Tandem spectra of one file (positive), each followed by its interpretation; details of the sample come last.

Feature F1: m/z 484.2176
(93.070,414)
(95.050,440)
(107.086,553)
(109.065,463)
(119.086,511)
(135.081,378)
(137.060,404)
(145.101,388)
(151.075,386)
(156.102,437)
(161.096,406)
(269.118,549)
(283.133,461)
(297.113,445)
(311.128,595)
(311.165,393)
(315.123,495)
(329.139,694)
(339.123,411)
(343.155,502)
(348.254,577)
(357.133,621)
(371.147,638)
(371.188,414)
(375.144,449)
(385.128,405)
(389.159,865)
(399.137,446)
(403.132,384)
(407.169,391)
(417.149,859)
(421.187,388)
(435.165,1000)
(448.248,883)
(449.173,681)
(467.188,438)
Fragment formulas: 343.155 C20H23O5+, 156.102 C8H14NO2+, 119.086 C9H11+, 109.065 C7H9O+, 107.086 C8H11+, 95.050 C6H7O+. Composition C23H34NO10+; not identified further. It comes off at 436 s.

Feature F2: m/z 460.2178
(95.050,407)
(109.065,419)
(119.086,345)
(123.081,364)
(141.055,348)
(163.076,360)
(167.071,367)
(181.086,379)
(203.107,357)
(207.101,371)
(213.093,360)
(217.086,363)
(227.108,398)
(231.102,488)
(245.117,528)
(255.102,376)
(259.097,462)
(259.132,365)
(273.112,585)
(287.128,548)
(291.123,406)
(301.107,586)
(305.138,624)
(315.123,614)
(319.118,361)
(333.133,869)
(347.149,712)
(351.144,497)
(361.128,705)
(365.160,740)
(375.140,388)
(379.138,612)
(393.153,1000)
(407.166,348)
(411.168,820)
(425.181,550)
Mass differences fit H2O + NH3 to 425.181. Fragments: 365.160 C19H25O7+, 347.149 C19H23O6+, 315.123 C18H19O5+. C21H34NO10+; most likely C21H30O10 as [M+NH4]+. No structure assigned. It comes off at 437 s.

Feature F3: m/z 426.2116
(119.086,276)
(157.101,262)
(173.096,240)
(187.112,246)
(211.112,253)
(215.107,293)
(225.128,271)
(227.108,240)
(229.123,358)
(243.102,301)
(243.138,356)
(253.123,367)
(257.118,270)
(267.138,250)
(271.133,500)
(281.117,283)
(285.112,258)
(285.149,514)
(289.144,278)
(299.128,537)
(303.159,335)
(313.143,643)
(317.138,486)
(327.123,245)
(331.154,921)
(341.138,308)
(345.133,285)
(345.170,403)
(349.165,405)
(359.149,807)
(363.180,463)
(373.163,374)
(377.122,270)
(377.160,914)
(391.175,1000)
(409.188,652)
Mass differences fit H2O + NH3 to 391.175. Fragments: 409.188 C21H29O8+, 377.160 C20H25O7+, 349.165 C19H25O6+, 331.154 C19H23O5+, 299.128 C18H19O4+, 285.149 C18H21O3+. C21H32NO8+; most likely C21H28O8 as [M+NH4]+. No structure assigned. (p = 0.97). It comes off at 441 s.

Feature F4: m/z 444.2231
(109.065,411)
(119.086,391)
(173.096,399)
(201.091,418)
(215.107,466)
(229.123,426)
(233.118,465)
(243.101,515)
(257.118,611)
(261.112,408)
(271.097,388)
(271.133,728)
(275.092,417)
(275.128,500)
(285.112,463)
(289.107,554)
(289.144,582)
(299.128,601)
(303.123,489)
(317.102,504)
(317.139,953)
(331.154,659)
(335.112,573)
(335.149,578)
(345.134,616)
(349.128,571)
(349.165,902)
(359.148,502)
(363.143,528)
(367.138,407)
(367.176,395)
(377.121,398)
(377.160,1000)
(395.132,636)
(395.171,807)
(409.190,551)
Assigned ions: 395.171 C20H27O8+, 377.160 C20H25O7+, 349.165 C19H25O6+, 345.134 C19H21O6+, 317.139 C18H21O5+, 299.128 C18H19O4+. C21H34NO9+; most likely C21H30O9 as [M+NH4]+. No structure assigned. It comes off at 444 s.

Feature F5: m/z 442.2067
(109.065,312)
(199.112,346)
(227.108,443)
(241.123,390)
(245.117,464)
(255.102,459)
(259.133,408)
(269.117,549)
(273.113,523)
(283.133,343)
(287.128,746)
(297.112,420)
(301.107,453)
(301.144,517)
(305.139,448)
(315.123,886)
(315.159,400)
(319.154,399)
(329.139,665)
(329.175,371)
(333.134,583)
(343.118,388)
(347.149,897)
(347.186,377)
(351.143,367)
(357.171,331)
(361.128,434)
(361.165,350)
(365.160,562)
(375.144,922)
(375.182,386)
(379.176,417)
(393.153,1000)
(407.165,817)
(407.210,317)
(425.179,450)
Mass differences fit C3H9NO2 to 351.143. Assigned ions: 365.160 C19H25O7+, 333.134 C18H21O6+, 329.139 C19H21O5+, 315.123 C18H19O5+. C21H32NO9+; most likely C21H28O9 as [M+NH4]+. No structure assigned. (p = 0.98). It comes off at 444 s.

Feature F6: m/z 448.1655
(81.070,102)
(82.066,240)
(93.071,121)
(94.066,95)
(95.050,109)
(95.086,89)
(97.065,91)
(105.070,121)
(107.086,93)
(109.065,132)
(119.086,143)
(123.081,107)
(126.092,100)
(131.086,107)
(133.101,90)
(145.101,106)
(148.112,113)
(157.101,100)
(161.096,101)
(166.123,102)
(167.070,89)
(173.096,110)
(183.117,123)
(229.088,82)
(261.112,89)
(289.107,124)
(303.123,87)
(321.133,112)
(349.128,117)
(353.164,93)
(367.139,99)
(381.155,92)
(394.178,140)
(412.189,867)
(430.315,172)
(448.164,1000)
Small ions: 119.086 C9H11+, 109.065 C7H9O+, 105.070 C8H9+, 93.071 C7H9+, 82.066 C5H8N+. It comes off at 446 s.

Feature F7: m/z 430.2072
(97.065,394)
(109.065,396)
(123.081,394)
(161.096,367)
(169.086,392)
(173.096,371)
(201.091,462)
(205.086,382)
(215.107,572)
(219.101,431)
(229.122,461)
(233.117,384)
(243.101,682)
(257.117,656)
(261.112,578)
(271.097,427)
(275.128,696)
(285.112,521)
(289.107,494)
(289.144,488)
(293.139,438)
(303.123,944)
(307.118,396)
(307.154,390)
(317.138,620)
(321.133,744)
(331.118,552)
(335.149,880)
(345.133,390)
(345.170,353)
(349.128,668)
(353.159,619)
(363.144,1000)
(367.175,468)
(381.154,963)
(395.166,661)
Assigned ions: 317.138 C18H21O5+, 303.123 C17H19O5+, 215.107 C14H15O2+. C20H32NO9+; most likely C20H28O9 as [M+NH4]+. No structure assigned. It comes off at 447 s.

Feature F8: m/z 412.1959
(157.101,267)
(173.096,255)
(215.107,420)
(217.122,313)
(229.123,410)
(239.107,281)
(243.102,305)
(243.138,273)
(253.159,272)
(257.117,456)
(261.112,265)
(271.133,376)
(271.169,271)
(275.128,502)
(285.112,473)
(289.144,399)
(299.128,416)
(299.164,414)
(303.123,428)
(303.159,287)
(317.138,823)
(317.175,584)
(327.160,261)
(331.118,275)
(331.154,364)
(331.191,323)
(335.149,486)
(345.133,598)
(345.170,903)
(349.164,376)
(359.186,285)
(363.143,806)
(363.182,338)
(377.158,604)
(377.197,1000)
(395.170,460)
Mass differences fit NH3 to 395.170. Main product ions: 317.175 C19H25O4+, 317.138 C18H21O5+. C20H30NO8+; most likely C20H26O8 as [M+NH4]+. No structure assigned. (p = 0.98). It comes off at 448 s.

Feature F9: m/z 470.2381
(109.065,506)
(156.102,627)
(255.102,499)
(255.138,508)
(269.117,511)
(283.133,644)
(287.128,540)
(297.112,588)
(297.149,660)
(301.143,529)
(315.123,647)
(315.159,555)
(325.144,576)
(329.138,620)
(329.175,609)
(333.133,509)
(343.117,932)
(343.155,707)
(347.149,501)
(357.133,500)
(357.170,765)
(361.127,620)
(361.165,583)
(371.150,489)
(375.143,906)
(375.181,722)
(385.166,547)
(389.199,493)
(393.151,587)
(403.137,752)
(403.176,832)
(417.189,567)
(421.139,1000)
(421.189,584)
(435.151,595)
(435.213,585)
Assigned ions: 403.176 C22H27O7+, 375.181 C21H27O6+, 357.170 C21H25O5+, 343.155 C20H23O5+. Composition C23H36NO9+; not identified further. It comes off at 449 s.

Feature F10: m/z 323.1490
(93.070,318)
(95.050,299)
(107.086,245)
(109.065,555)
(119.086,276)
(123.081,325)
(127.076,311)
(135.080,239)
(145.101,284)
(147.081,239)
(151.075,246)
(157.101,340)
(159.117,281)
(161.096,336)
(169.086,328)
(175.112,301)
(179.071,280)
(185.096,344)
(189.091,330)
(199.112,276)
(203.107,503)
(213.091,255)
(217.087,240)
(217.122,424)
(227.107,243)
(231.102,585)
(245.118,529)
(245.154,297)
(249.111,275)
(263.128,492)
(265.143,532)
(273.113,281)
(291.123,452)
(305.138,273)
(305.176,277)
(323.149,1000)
Mass differences fit H2O to 305.138, CH4O to 291.123, C2H4O2 to 263.128, C6H10O5 to 161.096. Peaks explained: 265.143 C15H21O4+, 245.118 C15H17O3+, 231.102 C14H15O3+, 109.065 C7H9O+. C17H23O6+; most likely C17H22O6 as [M+H]+. No structure assigned. (p = 0.84). It comes off at 454 s.

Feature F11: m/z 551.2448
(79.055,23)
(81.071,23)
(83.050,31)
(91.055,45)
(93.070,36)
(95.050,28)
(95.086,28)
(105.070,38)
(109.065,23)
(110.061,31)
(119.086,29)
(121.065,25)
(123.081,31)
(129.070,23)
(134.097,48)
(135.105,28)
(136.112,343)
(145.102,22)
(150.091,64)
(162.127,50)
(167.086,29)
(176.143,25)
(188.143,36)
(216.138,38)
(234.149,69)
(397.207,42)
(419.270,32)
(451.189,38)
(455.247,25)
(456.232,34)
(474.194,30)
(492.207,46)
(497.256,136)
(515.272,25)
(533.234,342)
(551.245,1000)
Small ions: 150.091 C9H12NO+, 136.112 C9H14N+, 134.097 C9H12N+, 105.070 C8H9+, 91.055 C7H7+. It comes off at 455 s.

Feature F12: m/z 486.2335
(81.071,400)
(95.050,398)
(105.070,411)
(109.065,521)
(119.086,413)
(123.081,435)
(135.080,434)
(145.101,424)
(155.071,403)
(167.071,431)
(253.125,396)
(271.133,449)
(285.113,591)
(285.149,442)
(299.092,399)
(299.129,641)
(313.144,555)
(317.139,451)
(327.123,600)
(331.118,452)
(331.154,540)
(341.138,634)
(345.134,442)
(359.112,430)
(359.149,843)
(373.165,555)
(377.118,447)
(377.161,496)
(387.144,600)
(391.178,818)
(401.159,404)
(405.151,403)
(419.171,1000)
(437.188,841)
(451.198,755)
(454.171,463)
Mass differences fit H2O + NH3 to 451.198. Assigned ions: 451.198 C23H31O9+, 419.171 C22H27O8+, 373.165 C21H25O6+, 359.149 C20H23O6+. C23H36NO10+; most likely C23H32O10 as [M+NH4]+. No structure assigned. It comes off at 456 s.

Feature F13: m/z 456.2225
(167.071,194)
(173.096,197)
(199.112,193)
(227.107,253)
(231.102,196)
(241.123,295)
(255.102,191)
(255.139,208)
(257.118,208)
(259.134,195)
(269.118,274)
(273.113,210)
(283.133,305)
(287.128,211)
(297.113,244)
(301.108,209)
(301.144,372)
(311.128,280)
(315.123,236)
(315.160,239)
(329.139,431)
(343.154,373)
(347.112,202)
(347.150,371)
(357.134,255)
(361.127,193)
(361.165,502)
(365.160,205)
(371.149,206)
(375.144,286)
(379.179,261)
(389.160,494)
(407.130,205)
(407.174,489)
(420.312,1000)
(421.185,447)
Mass differences fit C3H9NO2 to 365.160. Peaks explained: 389.160 C21H25O7+, 361.165 C20H25O6+, 343.154 C20H23O5+, 329.139 C19H21O5+. C22H34NO9+; most likely C22H30O9 as [M+NH4]+. No structure assigned. It comes off at 457 s.

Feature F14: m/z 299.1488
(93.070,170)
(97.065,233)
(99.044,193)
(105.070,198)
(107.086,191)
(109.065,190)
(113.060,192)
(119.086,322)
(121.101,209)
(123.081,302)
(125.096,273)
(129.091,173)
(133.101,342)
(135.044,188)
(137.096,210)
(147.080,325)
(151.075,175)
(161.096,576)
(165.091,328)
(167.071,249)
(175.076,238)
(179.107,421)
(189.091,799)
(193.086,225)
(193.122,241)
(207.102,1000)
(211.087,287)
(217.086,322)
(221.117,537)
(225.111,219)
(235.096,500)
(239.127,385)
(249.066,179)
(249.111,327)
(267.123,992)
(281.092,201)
Mass differences fit CH4O to 267.123, C6H10O5 to 137.096, C6H12O6 to 119.086. Fragments: 267.123 C14H19O5+, 207.102 C12H15O3+. C15H23O6+; most likely C15H22O6 as [M+H]+. No structure assigned. (p = 0.87). It comes off at 458 s.

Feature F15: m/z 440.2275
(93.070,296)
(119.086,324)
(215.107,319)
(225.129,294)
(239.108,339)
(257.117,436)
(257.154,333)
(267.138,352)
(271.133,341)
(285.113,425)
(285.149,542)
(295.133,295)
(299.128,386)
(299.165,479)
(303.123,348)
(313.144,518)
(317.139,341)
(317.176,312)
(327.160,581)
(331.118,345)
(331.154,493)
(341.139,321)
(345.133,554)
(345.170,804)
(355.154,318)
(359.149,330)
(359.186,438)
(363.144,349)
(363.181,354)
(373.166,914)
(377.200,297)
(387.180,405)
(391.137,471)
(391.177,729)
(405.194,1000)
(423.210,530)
Peaks explained: 373.166 C21H25O6+, 345.170 C20H25O5+. C22H34NO8+; most likely C22H30O8 as [M+NH4]+. No structure assigned. (p = 0.97). It comes off at 459 s.

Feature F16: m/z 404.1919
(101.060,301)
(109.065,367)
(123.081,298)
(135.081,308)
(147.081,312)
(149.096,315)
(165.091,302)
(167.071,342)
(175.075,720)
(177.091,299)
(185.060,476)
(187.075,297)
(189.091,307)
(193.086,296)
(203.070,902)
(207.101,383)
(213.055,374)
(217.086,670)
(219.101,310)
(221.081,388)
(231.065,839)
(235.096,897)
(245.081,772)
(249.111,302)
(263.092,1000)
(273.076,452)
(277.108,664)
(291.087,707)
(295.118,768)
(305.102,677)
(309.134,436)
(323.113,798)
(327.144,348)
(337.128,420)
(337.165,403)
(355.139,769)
Probably not a sample metabolite as such: calcium adduct ion, CaC12H34N3O9+. (p = 0.71). It comes off at 460 s.

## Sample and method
Source given for the study: environmental samples
Instrument: Q Exactive
Extract: solid-phase extraction, PPL cartridge
Material: seawater dissolved organic matter
Setting: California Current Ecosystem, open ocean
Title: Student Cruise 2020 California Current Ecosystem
